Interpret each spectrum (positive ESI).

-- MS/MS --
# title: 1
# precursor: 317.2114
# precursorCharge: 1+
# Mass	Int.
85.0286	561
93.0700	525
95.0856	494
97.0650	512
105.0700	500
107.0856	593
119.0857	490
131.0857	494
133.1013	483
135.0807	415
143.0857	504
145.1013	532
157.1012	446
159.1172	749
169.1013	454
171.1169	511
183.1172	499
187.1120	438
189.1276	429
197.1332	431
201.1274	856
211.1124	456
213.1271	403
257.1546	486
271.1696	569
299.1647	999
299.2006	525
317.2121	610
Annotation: Composition C20H29O3+; not identified further. Confidence 1.00. RT = 453 s.
Peak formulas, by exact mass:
- 85.0286 C4H5O2+
- 93.0700 C7H9+
- 95.0856 C7H11+
- 97.0650 C6H9O+
- 105.0700 C8H9+
- 107.0856 C8H11+
- 119.0857 C9H11+
- 131.0857 C10H11+
- 133.1013 C10H13+
- 135.0807 C9H11O+
- 143.0857 C11H11+
- 157.1012 C12H13+
- 159.1172 C12H15+
- 169.1013 C13H13+
- 171.1169 C13H15+
- 183.1172 C14H15+
- 187.1120 C13H15O+
- 189.1276 C13H17O+
- 197.1332 C15H17+
- 201.1274 C14H17O+
- 213.1271 C15H17O+
- 257.1546 C17H21O2+ loss of C3H8O
- 271.1696 C18H23O2+ loss of C2H6O
- 299.2006 C20H27O2+ loss of H2O
- 317.2121 C20H29O3+ (precursor)

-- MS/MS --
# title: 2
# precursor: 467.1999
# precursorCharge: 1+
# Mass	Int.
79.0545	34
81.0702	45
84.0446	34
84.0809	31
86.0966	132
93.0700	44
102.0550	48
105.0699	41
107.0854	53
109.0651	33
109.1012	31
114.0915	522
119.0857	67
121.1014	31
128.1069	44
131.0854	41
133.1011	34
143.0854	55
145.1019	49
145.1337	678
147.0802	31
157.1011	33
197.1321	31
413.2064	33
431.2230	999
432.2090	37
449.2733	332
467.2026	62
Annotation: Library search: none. Formula: undetermined. Mass differences fit HCl to 431.2230. Fragments with one fitting formula: 145.1337 C7H17N2O+, 143.0854 C11H11+, 119.0857 C9H11+, 114.0915 C6H12NO+, 107.0854 C8H11+, 86.0966 C5H12N+. RT = 441 s

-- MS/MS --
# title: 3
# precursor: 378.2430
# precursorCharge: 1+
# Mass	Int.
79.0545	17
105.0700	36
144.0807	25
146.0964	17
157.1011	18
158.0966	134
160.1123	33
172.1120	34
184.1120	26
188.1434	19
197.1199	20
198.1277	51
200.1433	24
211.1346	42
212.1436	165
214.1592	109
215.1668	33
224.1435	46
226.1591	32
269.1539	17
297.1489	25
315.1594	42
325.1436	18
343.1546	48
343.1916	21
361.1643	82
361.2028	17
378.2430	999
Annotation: Tentative composition C25H32NO2+. A better scan would help confirm this. Confidence 0.85. RT = 440 s.
Peak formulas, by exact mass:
- 79.0545 C6H7+
- 105.0700 C8H9+
- 144.0807 C10H10N+
- 146.0964 C10H12N+
- 157.1011 C12H13+
- 158.0966 C11H12N+
- 160.1123 C11H14N+
- 172.1120 C12H14N+
- 184.1120 C13H14N+
- 188.1434 C13H18N+
- 197.1199 C14H15N+•
- 198.1277 C14H16N+
- 200.1433 C14H18N+
- 212.1436 C15H18N+
- 214.1592 C15H20N+
- 215.1668 C15H21N+•
- 224.1435 C16H18N+
- 226.1591 C16H20N+
- 269.1539 C18H21O2+
- 378.2430 C25H32NO2+ (precursor)

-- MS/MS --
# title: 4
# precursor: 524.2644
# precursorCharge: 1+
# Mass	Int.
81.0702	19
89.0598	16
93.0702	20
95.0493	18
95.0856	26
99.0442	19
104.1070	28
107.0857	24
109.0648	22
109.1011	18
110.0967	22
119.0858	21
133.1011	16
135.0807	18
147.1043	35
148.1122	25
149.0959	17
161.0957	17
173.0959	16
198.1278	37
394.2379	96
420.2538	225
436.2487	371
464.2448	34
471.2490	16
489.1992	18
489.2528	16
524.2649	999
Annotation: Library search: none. Tentative formulas, best first: C30H38NO7+ (97% of fragment height). Top candidate: [M+H]+ of C30H37NO7. Assuming C30H38NO7+: main product ions: 464.2448 C28H34NO5+, 436.2487 C27H34NO4+, 420.2538 C27H34NO3+, 394.2379 C25H32NO3+, 198.1278 C14H16N+, 173.0959 C12H13O+, 161.0957 C11H13O+, 149.0959 C10H13O+, 148.1122 C10H14N+, 135.0807 C9H11O+, 133.1011 C10H13+, 119.0858 C9H11+, 110.0967 C7H12N+, 109.1011 C8H13+, 109.0648 C7H9O+, 107.0857 C8H11+, 104.1070 C5H14NO+, 99.0442 C5H7O2+, 95.0856 C7H11+, 95.0493 C6H7O+, 93.0702 C7H9+, 81.0702 C6H9+. RT = 452 s

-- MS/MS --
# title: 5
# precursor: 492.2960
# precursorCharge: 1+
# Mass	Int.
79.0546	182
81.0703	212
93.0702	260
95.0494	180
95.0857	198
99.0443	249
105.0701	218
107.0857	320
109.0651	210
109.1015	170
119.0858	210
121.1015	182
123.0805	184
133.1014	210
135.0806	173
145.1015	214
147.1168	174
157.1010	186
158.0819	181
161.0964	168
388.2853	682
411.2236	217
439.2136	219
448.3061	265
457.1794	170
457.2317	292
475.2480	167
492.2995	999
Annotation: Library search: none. Formula: undetermined. Mass differences fit CO2 to 448.3061. Fragments with one fitting formula: 157.1010 C12H13+, 147.1168 C11H15+, 135.0806 C9H11O+, 133.1014 C10H13+, 123.0805 C8H11O+, 121.1015 C9H13+, 119.0858 C9H11+, 109.1015 C8H13+, 109.0651 C7H9O+, 107.0857 C8H11+, 105.0701 C8H9+, 99.0443 C5H7O2+, 95.0857 C7H11+, 95.0494 C6H7O+, 93.0702 C7H9+, 81.0703 C6H9+, 79.0546 C6H7+. RT = 436 s

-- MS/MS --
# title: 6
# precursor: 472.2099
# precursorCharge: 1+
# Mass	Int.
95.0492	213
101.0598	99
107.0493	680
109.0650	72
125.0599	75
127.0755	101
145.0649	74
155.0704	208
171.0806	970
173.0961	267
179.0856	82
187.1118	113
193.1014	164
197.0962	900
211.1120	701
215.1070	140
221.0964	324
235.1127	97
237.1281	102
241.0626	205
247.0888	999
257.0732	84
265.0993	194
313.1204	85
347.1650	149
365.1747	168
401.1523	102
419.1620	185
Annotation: Tentative composition C23H35ClNO7+. Confidence 0.65. RT = 451 s.
Peak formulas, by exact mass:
- 95.0492 C6H7O+
- 101.0598 C5H9O2+
- 107.0493 C7H7O+
- 109.0650 C7H9O+
- 125.0599 C7H9O2+
- 127.0755 C7H11O2+
- 145.0649 C10H9O+
- 155.0704 C8H11O3+
- 171.0806 C12H11O+
- 173.0961 C12H13O+
- 179.0856 C14H11+
- 187.1118 C13H15O+
- 193.1014 C15H13+
- 197.0962 C14H13O+
- 211.1120 C15H15O+
- 215.1070 C14H15O2+
- 221.0964 C16H13O+
- 235.1127 C17H15O+
- 237.1281 C17H17O+
- 241.0626 C12H14ClO3+
- 247.0888 C15H16ClO+
- 257.0732 C16H14ClO+
- 265.0993 C15H18ClO2+
- 313.1204 C16H22ClO4+
- 347.1650 C20H26ClNO2+•
- 365.1747 C20H28ClNO3+•
- 401.1523 C23H26ClO4+ loss of H9NO3
- 419.1620 C23H28ClO5+ loss of 2 H2O + NH3

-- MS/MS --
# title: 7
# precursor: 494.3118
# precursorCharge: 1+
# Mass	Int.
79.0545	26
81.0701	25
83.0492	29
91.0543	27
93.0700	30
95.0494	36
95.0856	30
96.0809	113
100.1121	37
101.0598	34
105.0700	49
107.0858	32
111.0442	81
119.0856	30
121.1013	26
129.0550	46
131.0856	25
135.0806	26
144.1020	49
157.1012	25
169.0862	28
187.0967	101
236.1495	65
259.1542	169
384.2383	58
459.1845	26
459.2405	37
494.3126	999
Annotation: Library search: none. Tentative formulas, best first: C27H44NO7+ (96% of fragment height). Assuming C27H44NO7+: fragments: 384.2383 C20H34NO6+, 259.1542 C13H23O5+, 236.1495 C10H22NO5+, 187.0967 C9H15O4+, 169.0862 C9H13O3+, 157.1012 C12H13+, 135.0806 C9H11O+, 131.0856 C10H11+, 129.0550 C6H9O3+, 121.1013 C9H13+, 119.0856 C9H11+, 111.0442 C6H7O2+, 107.0858 C8H11+, 105.0700 C8H9+, 101.0598 C5H9O2+, 95.0856 C7H11+, 95.0494 C6H7O+, 93.0700 C7H9+, 91.0543 C7H7+, 83.0492 C5H7O+, 81.0701 C6H9+, 79.0545 C6H7+. RT = 453 s

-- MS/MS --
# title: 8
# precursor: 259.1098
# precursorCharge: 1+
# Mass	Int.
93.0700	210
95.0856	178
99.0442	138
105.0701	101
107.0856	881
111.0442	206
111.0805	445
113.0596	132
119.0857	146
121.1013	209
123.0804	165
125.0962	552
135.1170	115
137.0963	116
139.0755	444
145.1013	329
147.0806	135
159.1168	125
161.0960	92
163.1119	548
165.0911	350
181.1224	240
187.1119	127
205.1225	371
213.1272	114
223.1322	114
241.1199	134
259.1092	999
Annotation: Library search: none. Tentative formulas, best first: C12H20O4P+ (87% of fragment height); C13H20ClO3+ (96% of fragment height). Top candidate: [M+H]+ of C12H19O4P. Assuming C12H20O4P+: fragments: 163.1119 C11H15O+, 161.0960 C11H13O+, 159.1168 C12H15+, 147.0806 C10H11O+, 137.0963 C9H13O+, 135.1170 C10H15+, 125.0962 C8H13O+, 123.0804 C8H11O+, 121.1013 C9H13+, 119.0857 C9H11+, 111.0805 C7H11O+, 107.0856 C8H11+, 105.0701 C8H9+, 95.0856 C7H11+, 93.0700 C7H9+. RT = 449 s

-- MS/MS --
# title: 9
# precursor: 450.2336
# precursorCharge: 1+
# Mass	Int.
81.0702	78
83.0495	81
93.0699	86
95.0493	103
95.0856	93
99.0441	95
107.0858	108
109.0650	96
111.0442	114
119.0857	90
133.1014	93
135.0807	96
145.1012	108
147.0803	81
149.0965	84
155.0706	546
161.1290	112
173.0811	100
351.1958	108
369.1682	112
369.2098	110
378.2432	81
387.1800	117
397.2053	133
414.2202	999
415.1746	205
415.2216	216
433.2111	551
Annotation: Composition C20H36NO10+; not identified further. A better scan would help confirm this. RT = 445 s

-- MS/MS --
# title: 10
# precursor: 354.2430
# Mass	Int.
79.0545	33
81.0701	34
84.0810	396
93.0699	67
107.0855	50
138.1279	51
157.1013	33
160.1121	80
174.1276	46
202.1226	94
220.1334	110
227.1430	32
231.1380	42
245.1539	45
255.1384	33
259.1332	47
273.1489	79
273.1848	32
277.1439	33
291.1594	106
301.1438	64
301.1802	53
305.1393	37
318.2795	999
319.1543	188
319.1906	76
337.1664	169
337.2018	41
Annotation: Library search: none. Formula: undetermined. Fragments with one fitting formula: 160.1121 C11H14N+, 138.1279 C9H16N+, 93.0699 C7H9+, 84.0810 C5H10N+. RT = 443 s

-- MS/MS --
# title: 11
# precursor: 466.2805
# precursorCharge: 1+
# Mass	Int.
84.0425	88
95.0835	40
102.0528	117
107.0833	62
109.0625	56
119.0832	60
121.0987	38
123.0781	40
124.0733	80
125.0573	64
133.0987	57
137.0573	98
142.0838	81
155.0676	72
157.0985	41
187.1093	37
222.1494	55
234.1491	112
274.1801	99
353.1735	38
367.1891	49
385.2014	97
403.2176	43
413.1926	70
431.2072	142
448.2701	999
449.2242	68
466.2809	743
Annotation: Composition C25H40NO7+; not identified further. A better scan would help confirm this. Confidence 0.95. RT = 441 s.
Peak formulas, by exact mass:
- 222.1494 C13H20NO2+
- 234.1491 C14H20NO2+
- 274.1801 C17H24NO2+
- 385.2014 C23H29O5+ loss of C2H11NO2
- 448.2701 C25H38NO6+ loss of H2O
- 466.2809 C25H40NO7+ (precursor)

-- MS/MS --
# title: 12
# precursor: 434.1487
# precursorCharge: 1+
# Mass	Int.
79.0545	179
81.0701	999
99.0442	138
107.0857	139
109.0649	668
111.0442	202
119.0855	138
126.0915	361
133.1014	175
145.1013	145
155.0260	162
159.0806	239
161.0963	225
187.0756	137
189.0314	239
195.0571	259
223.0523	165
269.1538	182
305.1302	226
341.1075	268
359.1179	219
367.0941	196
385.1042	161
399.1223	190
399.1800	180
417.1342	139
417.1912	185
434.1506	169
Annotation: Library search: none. Formula: undetermined. Mass differences fit C2H5NO2 to 359.1179. Fragments with one fitting formula: 133.1014 C10H13+, 126.0915 C7H12NO+, 119.0855 C9H11+, 111.0442 C6H7O2+, 109.0649 C7H9O+, 107.0857 C8H11+, 99.0442 C5H7O2+, 81.0701 C6H9+, 79.0545 C6H7+. RT = 444 s

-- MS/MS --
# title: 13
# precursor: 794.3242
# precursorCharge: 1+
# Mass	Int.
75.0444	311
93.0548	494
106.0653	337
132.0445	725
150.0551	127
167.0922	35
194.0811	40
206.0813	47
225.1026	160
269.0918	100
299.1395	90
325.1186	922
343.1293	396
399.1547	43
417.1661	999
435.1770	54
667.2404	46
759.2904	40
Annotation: Tentative composition C39H48N5O13+. Confidence 0.67. RT = 445 s.
Peak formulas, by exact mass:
- 75.0444 C3H7O2+
- 93.0548 C3H9O3+
- 106.0653 C7H8N+
- 132.0445 C8H6NO+
- 150.0551 C8H8NO2+
- 206.0813 C11H12NO3+
- 225.1026 C14H13N2O+
- 269.0918 C15H13N2O3+
- 299.1395 C17H19N2O3+
- 325.1186 C18H17N2O4+
- 343.1293 C18H19N2O5+
- 399.1547 C21H23N2O6+
- 417.1661 C21H25N2O7+
- 435.1770 C21H27N2O8+

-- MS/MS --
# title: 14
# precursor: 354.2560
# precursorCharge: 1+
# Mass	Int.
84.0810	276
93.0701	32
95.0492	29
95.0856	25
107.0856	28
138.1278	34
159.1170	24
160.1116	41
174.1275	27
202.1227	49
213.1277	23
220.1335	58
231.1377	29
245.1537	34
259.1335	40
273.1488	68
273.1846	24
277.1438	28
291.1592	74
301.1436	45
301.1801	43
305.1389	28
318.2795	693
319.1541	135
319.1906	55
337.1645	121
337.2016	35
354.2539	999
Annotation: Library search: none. Formula: undetermined. Mass differences fit HCl to 318.2795. Fragments with one fitting formula: 84.0810 C5H10N+. RT = 443 s

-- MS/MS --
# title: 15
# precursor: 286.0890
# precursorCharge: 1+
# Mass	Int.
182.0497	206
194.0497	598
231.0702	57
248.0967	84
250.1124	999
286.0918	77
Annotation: Likely formula C11H16ClN5S ([M+H]+, ion C11H17ClN5S+). Confidence 0.74. RT = 449 s.
Peak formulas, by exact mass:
- 182.0497 C6H8N5S+
- 194.0497 C7H8N5S+ loss of C4H9Cl
- 250.1124 C11H16N5S+ loss of HCl
- 286.0918 C11H17ClN5S+ (precursor)

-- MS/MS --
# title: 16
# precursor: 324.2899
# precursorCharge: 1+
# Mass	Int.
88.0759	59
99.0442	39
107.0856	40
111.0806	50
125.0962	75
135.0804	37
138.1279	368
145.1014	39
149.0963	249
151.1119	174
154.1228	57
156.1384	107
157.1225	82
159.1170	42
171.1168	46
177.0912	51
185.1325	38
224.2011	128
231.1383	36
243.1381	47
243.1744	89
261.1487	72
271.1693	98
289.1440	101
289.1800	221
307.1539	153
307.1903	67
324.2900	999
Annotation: Likely formula C20H37NO2 ([M+H]+, ion C20H38NO2+). Confidence 0.84. RT = 444 s.
Peak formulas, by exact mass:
- 88.0759 C4H10NO+
- 99.0442 C5H7O2+
- 107.0856 C8H11+
- 111.0806 C7H11O+
- 125.0962 C8H13O+
- 135.0804 C9H11O+
- 138.1279 C9H16N+
- 149.0963 C10H13O+
- 151.1119 C10H15O+
- 154.1228 C9H16NO+
- 156.1384 C9H18NO+
- 157.1225 C9H17O2+
- 159.1170 C12H15+
- 171.1168 C13H15+
- 224.2011 C14H26NO+
- 324.2900 C20H38NO2+ (precursor)

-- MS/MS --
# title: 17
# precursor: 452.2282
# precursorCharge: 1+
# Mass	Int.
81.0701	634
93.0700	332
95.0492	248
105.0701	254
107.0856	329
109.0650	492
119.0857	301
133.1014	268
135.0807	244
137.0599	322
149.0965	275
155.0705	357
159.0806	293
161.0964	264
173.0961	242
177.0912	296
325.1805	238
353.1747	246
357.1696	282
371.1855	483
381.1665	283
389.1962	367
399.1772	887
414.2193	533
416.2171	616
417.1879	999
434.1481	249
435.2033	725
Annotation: Likely formula C23H30O8 ([M+NH4]+, ion C23H34NO8+). Confidence 0.95. RT = 443 s.
Peak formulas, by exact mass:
- 81.0701 C6H9+
- 93.0700 C7H9+
- 95.0492 C6H7O+
- 105.0701 C8H9+
- 107.0856 C8H11+
- 109.0650 C7H9O+
- 119.0857 C9H11+
- 133.1014 C10H13+
- 135.0807 C9H11O+
- 137.0599 C8H9O2+
- 149.0965 C10H13O+
- 155.0705 C8H11O3+
- 159.0806 C11H11O+
- 161.0964 C11H13O+
- 173.0961 C12H13O+
- 177.0912 C11H13O2+
- 325.1805 C21H25O3+
- 353.1747 C22H25O4+ loss of CH9NO4
- 357.1696 C21H25O5+ loss of C2H9NO3
- 371.1855 C22H27O5+ loss of CH7NO3
- 389.1962 C22H29O6+ loss of CH5NO2

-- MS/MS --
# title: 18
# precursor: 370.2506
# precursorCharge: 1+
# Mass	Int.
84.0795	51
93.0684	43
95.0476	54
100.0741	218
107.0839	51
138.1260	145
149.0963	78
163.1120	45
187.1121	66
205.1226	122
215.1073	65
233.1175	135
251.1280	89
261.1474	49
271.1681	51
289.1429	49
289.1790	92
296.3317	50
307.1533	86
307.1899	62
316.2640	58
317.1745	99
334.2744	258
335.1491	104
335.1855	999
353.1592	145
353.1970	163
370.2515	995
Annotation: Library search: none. Formula: undetermined. Mass differences fit HCl to 334.2744. Fragments with one fitting formula: 149.0963 C10H13O+. RT = 439 s

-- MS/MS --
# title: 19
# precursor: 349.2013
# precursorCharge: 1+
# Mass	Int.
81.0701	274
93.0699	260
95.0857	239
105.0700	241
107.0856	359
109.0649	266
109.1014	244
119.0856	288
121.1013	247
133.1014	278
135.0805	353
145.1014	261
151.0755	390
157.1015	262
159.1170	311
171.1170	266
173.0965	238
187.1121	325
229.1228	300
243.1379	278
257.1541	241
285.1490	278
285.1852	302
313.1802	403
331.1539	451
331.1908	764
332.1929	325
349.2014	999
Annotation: Likely formula C20H28O5 ([M+H]+, ion C20H29O5+). Confidence 0.87. RT = 451 s.
Peak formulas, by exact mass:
- 81.0701 C6H9+
- 93.0699 C7H9+
- 95.0857 C7H11+
- 105.0700 C8H9+
- 107.0856 C8H11+
- 109.0649 C7H9O+
- 109.1014 C8H13+
- 119.0856 C9H11+
- 121.1013 C9H13+
- 133.1014 C10H13+
- 135.0805 C9H11O+
- 151.0755 C9H11O2+
- 157.1015 C12H13+
- 159.1170 C12H15+
- 171.1170 C13H15+
- 173.0965 C12H13O+
- 187.1121 C13H15O+
- 229.1228 C15H17O2+
- 243.1379 C16H19O2+
- 257.1541 C17H21O2+ loss of C3H8O3
- 285.1490 C18H21O3+ loss of C2H8O2
- 285.1852 C19H25O2+ loss of CH2O2 + H2O
- 313.1802 C20H25O3+ loss of 2 H2O
- 331.1908 C20H27O4+ loss of H2O
- 349.2014 C20H29O5+ (precursor)

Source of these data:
Source given for the study: Ocean Environmental Samples
Acquired on: Q Exactive
Sample: method: Q Exactive
Title: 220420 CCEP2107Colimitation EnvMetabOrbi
